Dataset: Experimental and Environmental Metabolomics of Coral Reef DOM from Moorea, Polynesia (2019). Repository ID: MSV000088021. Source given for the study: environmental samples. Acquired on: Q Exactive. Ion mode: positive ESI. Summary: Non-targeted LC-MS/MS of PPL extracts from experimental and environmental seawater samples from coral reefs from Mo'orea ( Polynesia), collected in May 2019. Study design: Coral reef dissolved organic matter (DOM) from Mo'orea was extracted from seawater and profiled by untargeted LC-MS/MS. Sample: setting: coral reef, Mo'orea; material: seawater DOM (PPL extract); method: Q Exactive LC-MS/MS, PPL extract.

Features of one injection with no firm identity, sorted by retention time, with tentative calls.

{"title": "F1", "rt_sec": 558, "precursor_mz": 302.2693, "MZ": [86.0602, 102.0550, 113.0598, 114.0632, 116.0707, 224.2375, 284.2592, 302.2691], "I": [3, 24, 8, 5, 60, 2, 3, 100], "label": ["C4H8NO+", "C4H8NO2+", "C6H9O2+", "", "C5H10NO2+", "", "C17H34NO2+ (loss of H2O)", "C17H36NO3+ precursor"]}
ID: Likely CCCCCCCCCCCCCNC(C(=O)O)C(C)O or a close isomer (C17H35NO3, [M+H]+).

{"title": "F2", "rt_sec": 571, "precursor_mz": 251.1465, "precursor_charge": "1+", "MZ": [98.9842, 107.0856, 123.0805, 149.0421, 163.0577, 164.0656, 171.1170, 177.0734, 179.0890, 189.0732, 191.0890, 191.1431, 200.1560, 204.0969, 205.1047, 233.1352, 233.1542, 251.1463], "I": [37, 3, 4, 7, 25, 6, 5, 24, 13, 4, 30, 4, 21, 10, 25, 5, 5, 100], "label": ["", "C8H11+", "C8H11O+", "C9H9S+", "C10H11S+ (loss of C5H12O)", "C10H12S+•", "C13H15+ (loss of C2H8OS)", "C11H13S+ (loss of C4H10O)", "C11H15S+ (loss of C4H8O)", "C12H13S+ (loss of C3H10O)", "C12H15S+ (loss of C3H8O)", "C13H19O+ (loss of C2H4S)", "C15H20+•", "C13H16S+•", "C13H17S+ (loss of C2H6O)", "C15H21S+ (loss of H2O)", "", "C15H23OS+ precursor"]}
ID: Tentative composition C15H23OS+. This scan alone may not settle the call.

{"title": "F3", "rt_sec": 575, "precursor_mz": 332.3161, "precursor_charge": "1+", "MZ": [81.0701, 85.0649, 85.1013, 86.0601, 88.0758, 93.0699, 95.0856, 98.9842, 109.1013, 118.0863, 122.0812, 153.0914, 154.1227, 172.1333, 284.2949, 332.3167], "I": [2, 4, 12, 4, 6, 2, 3, 3, 3, 4, 56, 2, 5, 5, 5, 100], "label": ["C6H9+", "C5H9O+", "C6H13+", "C4H8NO+", "C4H10NO+", "", "C7H11+", "", "C8H13+", "C5H12NO2+", "C4H12NO3+", "", "C9H16NO+", "C9H18NO2+", "C18H38NO+ (loss of CH4O2)", "C19H42NO3+ precursor"]}
ID: Tentative composition C19H42NO3+.

{"title": "F4", "rt_sec": 582, "precursor_mz": 263.1465, "precursor_charge": "1+", "MZ": [83.0857, 89.0599, 97.1013, 149.0422, 151.0578, 161.0421, 163.0577, 167.0527, 175.0577, 177.0734, 189.0733, 203.0890, 212.1559, 217.1047, 230.1125, 245.1351, 246.1436, 263.1465], "I": [5, 2, 1, 2, 3, 7, 5, 2, 23, 6, 25, 14, 3, 5, 2, 4, 3, 100], "label": ["C6H11+", "", "C7H13+", "C9H9S+", "C9H11S+", "C10H9S+", "C10H11S+", "C9H11OS+ (loss of C7H12)", "C11H11S+ (loss of C5H12O)", "C11H13S+ (loss of C5H10O)", "C12H13S+ (loss of C4H10O)", "C13H15S+ (loss of C3H8O)", "C16H20+•", "C14H17S+ (loss of C2H6O)", "", "C16H21S+ (loss of H2O)", "C16H22S+•", "C16H23OS+ precursor"]}
ID: C16H23OS+; most likely C16H22OS as [M+H]+. No structure assigned.
Chance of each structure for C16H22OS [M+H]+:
- 0.11 CC1(C)CCCC2(C)c3ccccc3S(=O)CC12 (in silico)
- 0.89 something else

{"title": "F5", "rt_sec": 583, "precursor_mz": 332.3160, "precursor_charge": "1+", "MZ": [83.0857, 85.1013, 86.0601, 93.0700, 95.0856, 97.0649, 107.0856, 109.1012, 118.0862, 121.1012, 122.0812, 135.1168, 149.1326, 153.1275, 191.1795, 209.1901, 284.2947, 332.3160], "I": [8, 7, 5, 8, 23, 5, 15, 14, 6, 13, 56, 52, 6, 13, 17, 4, 4, 100], "label": ["C6H11+", "C6H13+", "C4H8NO+", "C7H9+", "C7H11+", "C6H9O+", "C8H11+", "C8H13+", "C5H12NO2+", "C9H13+", "C4H12NO3+", "C10H15+", "C11H17+", "C10H17O+", "", "", "C18H38NO+ (loss of CH4O2)", "C19H42NO3+ precursor"]}
ID: Tentative composition C19H42NO3+. This scan alone may not settle the call.

{"title": "F6", "rt_sec": 604, "precursor_mz": 294.2429, "precursor_charge": "1+", "MZ": [81.0701, 85.1013, 89.0598, 93.0700, 95.0856, 99.0805, 107.0854, 121.1013, 133.0860, 133.1012, 135.1168, 151.0966, 151.1115, 161.1326, 179.1431, 196.1699, 259.2057, 277.2162], "I": [13, 14, 89, 14, 16, 25, 10, 11, 16, 11, 12, 100, 20, 21, 20, 16, 12, 21], "label": ["C6H9+", "C6H13+", "", "C7H9+", "C7H11+", "C6H11O+", "C8H11+", "C9H13+", "", "C10H13+", "C10H15+", "", "C10H15O+", "C12H17+", "C12H19O+", "C12H22NO+ (loss of C6H10O)", "C18H27O+ (loss of H2O + NH3)", "C18H29O2+ (loss of NH3)"]}
ID: Composition C18H32NO2+; not identified further.

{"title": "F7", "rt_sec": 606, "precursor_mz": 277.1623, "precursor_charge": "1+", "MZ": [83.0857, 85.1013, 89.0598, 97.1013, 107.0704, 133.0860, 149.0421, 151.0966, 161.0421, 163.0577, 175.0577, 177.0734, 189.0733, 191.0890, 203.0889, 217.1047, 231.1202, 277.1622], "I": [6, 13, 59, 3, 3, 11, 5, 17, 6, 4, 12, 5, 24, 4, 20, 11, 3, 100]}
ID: Tentative composition C17H25OS+. This scan alone may not settle the call.

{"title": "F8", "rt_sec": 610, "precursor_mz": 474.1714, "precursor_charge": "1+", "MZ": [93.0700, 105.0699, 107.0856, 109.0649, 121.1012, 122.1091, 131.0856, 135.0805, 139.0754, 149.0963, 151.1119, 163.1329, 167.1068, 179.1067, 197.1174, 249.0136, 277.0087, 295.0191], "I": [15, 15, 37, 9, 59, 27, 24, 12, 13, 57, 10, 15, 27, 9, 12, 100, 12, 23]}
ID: Low-mass fragments fit 167.1068 C10H15O2+, 163.1329 C8H19O3+, 151.1119 C10H15O+, 149.0963 C10H13O+, 139.0754 C8H11O2+, 135.0805 C9H11O+, 131.0856 C10H11+, 121.1012 C9H13+, 109.0649 C7H9O+, 107.0856 C8H11+, 105.0699 C8H9+, 93.0700 C7H9+. Ranked ion formulas (unconfirmed): C19H28N3O11+ (91% of fragment height). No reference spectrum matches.

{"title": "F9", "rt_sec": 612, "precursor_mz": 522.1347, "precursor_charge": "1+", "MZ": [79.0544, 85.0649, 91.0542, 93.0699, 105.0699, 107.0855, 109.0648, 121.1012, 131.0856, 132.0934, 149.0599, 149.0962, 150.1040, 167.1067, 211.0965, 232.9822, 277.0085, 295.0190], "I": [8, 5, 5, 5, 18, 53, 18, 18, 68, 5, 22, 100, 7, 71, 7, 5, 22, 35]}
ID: Low-mass fragments fit 149.0962 C10H13O+, 131.0856 C10H11+, 121.1012 C9H13+, 109.0648 C7H9O+, 107.0855 C8H11+, 105.0699 C8H9+, 93.0699 C7H9+, 91.0542 C7H7+, 79.0544 C6H7+. Ranked ion formulas (unconfirmed): C18H30NNaO13P+ (100% of fragment height). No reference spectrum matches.

{"title": "F10", "rt_sec": 618, "precursor_mz": 296.2585, "precursor_charge": "1+", "MZ": [81.0701, 95.0856, 105.0699, 106.0730, 109.1013, 127.1118, 133.0649, 134.0692, 135.0809, 135.1168, 136.0839, 152.0789, 165.0370, 166.0404, 169.1224, 261.2217, 278.1654, 279.2321], "I": [44, 44, 38, 27, 49, 79, 42, 35, 93, 36, 88, 22, 40, 48, 43, 23, 27, 100], "label": ["C6H9+", "C7H11+", "C8H9+", "", "C8H13+", "C8H15O+", "C9H9O+", "", "C9H11O+", "C10H15+", "", "", "", "", "C10H17O2+", "C18H29O+ (loss of H2O + NH3)", "", "C18H31O2+ (loss of NH3)"]}
ID: C18H34NO2+; most likely C18H30O2 as [M+NH4]+. No structure assigned.

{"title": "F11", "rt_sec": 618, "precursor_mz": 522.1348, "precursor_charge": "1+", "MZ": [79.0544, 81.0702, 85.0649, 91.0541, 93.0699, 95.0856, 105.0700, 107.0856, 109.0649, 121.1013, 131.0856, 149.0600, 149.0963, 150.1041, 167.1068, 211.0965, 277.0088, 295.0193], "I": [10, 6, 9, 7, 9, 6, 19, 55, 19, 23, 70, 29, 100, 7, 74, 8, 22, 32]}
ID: Low-mass fragments fit 167.1068 C10H15O2+, 149.0963 C10H13O+, 131.0856 C10H11+, 121.1013 C9H13+, 109.0649 C7H9O+, 107.0856 C8H11+, 105.0700 C8H9+, 95.0856 C7H11+, 93.0699 C7H9+, 91.0541 C7H7+, 85.0649 C5H9O+, 81.0702 C6H9+, 79.0544 C6H7+. No confident formula. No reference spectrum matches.

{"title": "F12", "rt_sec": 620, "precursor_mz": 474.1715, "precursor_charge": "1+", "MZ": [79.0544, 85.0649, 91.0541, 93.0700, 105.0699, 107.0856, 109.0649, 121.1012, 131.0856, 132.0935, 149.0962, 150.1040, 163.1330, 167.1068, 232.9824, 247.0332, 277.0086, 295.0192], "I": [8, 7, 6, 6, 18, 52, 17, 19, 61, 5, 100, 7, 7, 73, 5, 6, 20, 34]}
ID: Low-mass fragments fit 167.1068 C10H15O2+, 163.1330 C8H19O3+, 149.0962 C10H13O+, 131.0856 C10H11+, 121.1012 C9H13+, 109.0649 C7H9O+, 107.0856 C8H11+, 105.0699 C8H9+, 93.0700 C7H9+, 91.0541 C7H7+, 85.0649 C5H9O+, 79.0544 C6H7+. No confident formula. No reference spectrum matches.

{"title": "F13", "rt_sec": 627, "precursor_mz": 336.3109, "MZ": [81.0701, 83.0857, 85.1013, 89.0598, 90.0632, 95.0856, 97.1013, 109.1013, 123.1170, 133.0860, 133.1013, 151.0967, 213.1851, 245.2266, 263.2372, 280.2638, 291.1779, 295.2096], "I": [50, 33, 25, 100, 26, 59, 25, 47, 28, 34, 26, 30, 87, 59, 61, 60, 42, 77], "label": ["C6H9+", "C6H11+", "C6H13+", "", "", "C7H11+", "C7H13+", "C8H13+", "C9H15+", "", "C10H13+", "C6H15O4+", "", "", "", "", "", ""]}
ID: C18H42NO4+; most likely C18H38O4 as [M+NH4]+. No structure assigned.

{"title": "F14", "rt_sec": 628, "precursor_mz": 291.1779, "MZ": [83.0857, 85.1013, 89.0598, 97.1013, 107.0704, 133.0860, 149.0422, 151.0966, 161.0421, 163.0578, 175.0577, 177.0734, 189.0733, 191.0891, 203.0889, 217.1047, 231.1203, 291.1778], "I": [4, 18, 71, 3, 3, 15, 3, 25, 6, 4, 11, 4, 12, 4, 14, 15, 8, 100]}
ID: Tentative composition C18H27OS+. This scan alone may not settle the call.

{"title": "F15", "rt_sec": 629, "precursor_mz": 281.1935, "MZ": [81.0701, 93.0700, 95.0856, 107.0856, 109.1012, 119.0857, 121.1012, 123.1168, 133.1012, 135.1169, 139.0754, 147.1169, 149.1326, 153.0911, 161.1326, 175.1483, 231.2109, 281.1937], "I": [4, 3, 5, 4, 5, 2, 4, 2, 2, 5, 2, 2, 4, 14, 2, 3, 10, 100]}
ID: Low-mass fragments fit 161.1326 C12H17+, 149.1326 C11H17+, 147.1169 C11H15+, 135.1169 C10H15+, 133.1012 C10H13+, 123.1168 C9H15+, 121.1012 C9H13+, 119.0857 C9H11+, 109.1012 C8H13+, 107.0856 C8H11+, 95.0856 C7H11+, 93.0700 C7H9+, 81.0701 C6H9+. No confident formula. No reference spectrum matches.

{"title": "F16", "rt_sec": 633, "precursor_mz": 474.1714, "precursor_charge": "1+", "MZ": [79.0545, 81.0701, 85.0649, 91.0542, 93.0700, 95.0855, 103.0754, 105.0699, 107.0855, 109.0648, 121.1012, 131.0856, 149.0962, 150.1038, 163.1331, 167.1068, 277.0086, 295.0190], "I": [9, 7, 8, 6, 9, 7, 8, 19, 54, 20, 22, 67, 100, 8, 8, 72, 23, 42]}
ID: Low-mass fragments fit 167.1068 C10H15O2+, 163.1331 C8H19O3+, 149.0962 C10H13O+, 131.0856 C10H11+, 121.1012 C9H13+, 109.0648 C7H9O+, 107.0855 C8H11+, 105.0699 C8H9+, 103.0754 C5H11O2+, 95.0855 C7H11+, 93.0700 C7H9+, 91.0542 C7H7+, 85.0649 C5H9O+, 81.0701 C6H9+, 79.0545 C6H7+. Ranked ion formulas (unconfirmed): C31H24NO4+ (87% of fragment height). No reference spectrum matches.

{"title": "F17", "rt_sec": 635, "precursor_mz": 271.2091, "precursor_charge": "1+", "MZ": [77.0058, 81.0700, 83.0857, 91.0213, 95.0856, 97.1012, 105.0370, 109.1013, 111.1169, 123.1169, 125.1326, 133.0682, 137.1325, 147.0839, 151.1482, 165.1638, 221.2266, 271.2092], "I": [5, 9, 8, 2, 13, 7, 2, 11, 4, 6, 2, 3, 4, 3, 2, 2, 3, 100], "label": ["C2H5OS+", "C6H9+", "C6H11+", "C3H7OS+", "C7H11+", "C7H13+", "C4H9OS+", "C8H13+", "C8H15+", "C9H15+", "C9H17+", "C6H13OS+", "C10H17+", "C7H15OS+", "C11H19+", "C12H21+", "C16H29+ (loss of H2OS)", "C16H31OS+ precursor"]}
ID: C16H31OS+; most likely C16H30OS as [M+H]+. No structure assigned.

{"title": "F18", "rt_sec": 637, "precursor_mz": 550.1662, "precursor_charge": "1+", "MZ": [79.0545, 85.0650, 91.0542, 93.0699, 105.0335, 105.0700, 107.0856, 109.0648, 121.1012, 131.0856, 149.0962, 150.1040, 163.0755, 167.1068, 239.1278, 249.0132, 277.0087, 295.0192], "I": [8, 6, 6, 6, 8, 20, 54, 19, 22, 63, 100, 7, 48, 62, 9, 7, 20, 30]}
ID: Low-mass fragments fit 167.1068 C10H15O2+, 149.0962 C10H13O+, 131.0856 C10H11+, 121.1012 C9H13+, 109.0648 C7H9O+, 107.0856 C8H11+, 105.0700 C8H9+, 93.0699 C7H9+, 91.0542 C7H7+, 85.0650 C5H9O+, 79.0545 C6H7+. Ranked ion formulas (unconfirmed): C20H34NNaO13P+ (100% of fragment height). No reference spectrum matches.

{"title": "F19", "rt_sec": 640, "precursor_mz": 271.2091, "precursor_charge": "1+", "MZ": [77.0058, 81.0701, 83.0857, 87.0264, 91.0212, 95.0856, 97.1012, 109.1013, 111.1169, 123.1169, 125.1324, 133.0685, 137.1325, 147.0839, 151.1483, 161.0996, 221.2264, 271.2092], "I": [5, 10, 8, 2, 2, 14, 7, 12, 5, 7, 2, 2, 4, 2, 3, 2, 3, 100], "label": ["C2H5OS+", "C6H9+", "C6H11+", "C4H7S+", "C3H7OS+", "C7H11+", "C7H13+", "C8H13+", "C8H15+", "C9H15+", "C9H17+", "C6H13OS+", "C10H17+", "C7H15OS+", "C11H19+", "C8H17OS+", "C16H29+ (loss of H2OS)", "C16H31OS+ precursor"]}
ID: C16H31OS+; most likely C16H30OS as [M+H]+. No structure assigned.

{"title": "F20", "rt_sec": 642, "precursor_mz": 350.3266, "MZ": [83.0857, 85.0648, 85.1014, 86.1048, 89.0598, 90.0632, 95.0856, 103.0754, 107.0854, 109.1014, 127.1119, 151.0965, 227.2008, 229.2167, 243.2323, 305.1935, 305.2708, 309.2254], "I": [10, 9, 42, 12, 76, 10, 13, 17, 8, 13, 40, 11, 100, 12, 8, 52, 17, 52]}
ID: Composition C19H44NO4+; not identified further. This scan alone may not settle the call.

{"title": "F21", "rt_sec": 642, "precursor_mz": 424.3634, "precursor_charge": "1+", "MZ": [83.0857, 85.1013, 89.0598, 97.1012, 99.1168, 109.1013, 111.1169, 133.0860, 151.0967, 177.1123, 179.1067, 195.1228, 239.1491, 407.3370], "I": [3, 36, 100, 5, 4, 3, 4, 74, 7, 13, 4, 5, 52, 40], "label": ["", "C6H13+", "", "C7H13+", "", "", "C8H15+", "", "C6H15O4+", "", "C11H15O2+", "C8H19O5+", "C10H23O6+", "C22H47O6+ (loss of NH3)"]}
ID: Likely Laureth-5, CCCCCCCCCCCCOCCOCCOCCOCCOCCO or a close isomer (C22H46O6, [M+NH4]+). Class: Organooxygen compounds.
Chance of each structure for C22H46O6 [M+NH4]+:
- 0.81 Laureth-5, CCCCCCCCCCCCOCCOCCOCCOCCOCCO
- 0.19 something else

{"title": "F22", "rt_sec": 644, "precursor_mz": 410.3479, "precursor_charge": "1+", "MZ": [85.0651, 85.1013, 89.0598, 95.0856, 97.1013, 105.0336, 107.0855, 133.0860, 149.0600, 151.0965, 163.0755, 177.1124, 195.1229, 207.1014, 221.1175, 239.1489, 243.2322, 393.3213], "I": [4, 28, 100, 4, 4, 8, 4, 55, 4, 5, 5, 12, 6, 5, 10, 27, 6, 28], "label": ["", "C6H13+", "", "", "", "C7H5O+", "", "", "", "C6H15O4+", "", "", "C8H19O5+", "", "", "C10H23O6+", "", "C21H45O6+ (loss of NH3)"]}
ID: Tentatively 2-[2-[2-[2-(2-undecoxyethoxy)ethoxy]ethoxy]ethoxy]ethanol, CCCCCCCCCCCOCCOCCOCCOCCOCCO or a related isomer (C21H44O6, [M+NH4]+). Class: Organooxygen compounds. This scan alone may not settle the call.
Chance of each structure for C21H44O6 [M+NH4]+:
- 0.60 2-[2-[2-[2-(2-undecoxyethoxy)ethoxy]ethoxy]ethoxy]ethanol, CCCCCCCCCCCOCCOCCOCCOCCOCCO
- 0.04 CC(C)CCCCCCCCOCCOCCOCCOCCOCCO
- 0.36 something else

{"title": "F23", "rt_sec": 644, "precursor_mz": 468.3896, "precursor_charge": "1+", "MZ": [81.0701, 85.0649, 85.1013, 89.0598, 95.0857, 97.1012, 107.0856, 109.1012, 111.1169, 133.0860, 172.1333, 173.1173, 177.1124, 195.1225, 239.1484, 257.2479, 283.1754, 451.3633], "I": [4, 4, 26, 100, 5, 5, 5, 6, 7, 66, 7, 4, 20, 4, 4, 4, 30, 31], "label": ["C6H9+", "C5H9O+", "C6H13+", "", "C7H11+", "C7H13+", "C8H11+", "C8H13+", "C8H15+", "", "C9H18NO2+", "", "", "", "", "C16H33O2+", "C12H27O7+", "C24H51O7+ (loss of NH3)"]}
ID: C24H54NO7+; most likely C24H50O7 as [M+NH4]+. No structure assigned.
Chance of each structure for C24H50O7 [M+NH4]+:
- 0.38 Hexaethylene glycol monododecyl ether, CCCCCCCCCCCCOCCOCCOCCOCCOCCOCCO
- 0.05 CCCCCCCCCCC(C)OCCOCCOCCOCCOCCOCCO (in silico)
- 0.57 something else

{"title": "F24", "rt_sec": 645, "precursor_mz": 349.2950, "MZ": [81.0702, 83.0857, 85.0649, 85.1013, 89.0598, 93.0700, 95.0855, 103.0753, 107.0856, 109.1016, 121.1012, 123.1171, 133.0860, 133.1015, 151.0966, 195.1228, 308.2121, 331.2115], "I": [11, 9, 10, 41, 100, 9, 14, 7, 12, 9, 8, 7, 35, 7, 9, 20, 17, 7], "label": ["C6H9+", "C6H11+", "C5H9O+", "C6H13+", "", "C7H9+", "C7H11+", "C5H11O2+", "C8H11+", "C8H13+", "C9H13+", "C9H15+", "", "C10H13+", "C6H15O4+", "C8H19O5+", "", ""]}
ID: Tentatively 2-[2-[2-(2-undecoxyethoxy)ethoxy]ethoxy]ethanol, CCCCCCCCCCCOCCOCCOCCOCCO or a related isomer (C19H40O5, [M+H]+).
Chance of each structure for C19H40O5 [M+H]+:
- 0.52 2-[2-[2-(2-undecoxyethoxy)ethoxy]ethoxy]ethanol, CCCCCCCCCCCOCCOCCOCCOCCO
- 0.05 2-[2-[2-[2-(3-methyldecoxy)ethoxy]ethoxy]ethoxy]ethanol, CCCCCCCC(C)CCOCCOCCOCCOCCO
- 0.43 something else

{"title": "F25", "rt_sec": 649, "precursor_mz": 380.3373, "precursor_charge": "1+", "MZ": [85.1013, 89.0598, 107.0703, 111.1169, 133.0860, 151.0967, 177.1123, 195.1228, 363.3108, 380.3326], "I": [28, 100, 7, 4, 54, 8, 13, 82, 54, 20], "label": ["C6H13+", "", "C4H11O3+", "C8H15+", "", "C6H15O4+", "", "C8H19O5+", "C20H43O5+ (loss of NH3)", ""]}
ID: Likely 3,6,9,12-Tetraoxatetracosan-1-ol, CCCCCCCCCCCCOCCOCCOCCOCCO or a close isomer (C20H42O5, [M+NH4]+). Class: Organooxygen compounds.
Chance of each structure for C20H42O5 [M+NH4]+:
- 0.83 3,6,9,12-Tetraoxatetracosan-1-ol, CCCCCCCCCCCCOCCOCCOCCOCCO
- 0.06 2-[2-[2-[2-(3-methylundecoxy)ethoxy]ethoxy]ethoxy]ethanol, CCCCCCCCC(C)CCOCCOCCOCCOCCO
- 0.11 something else
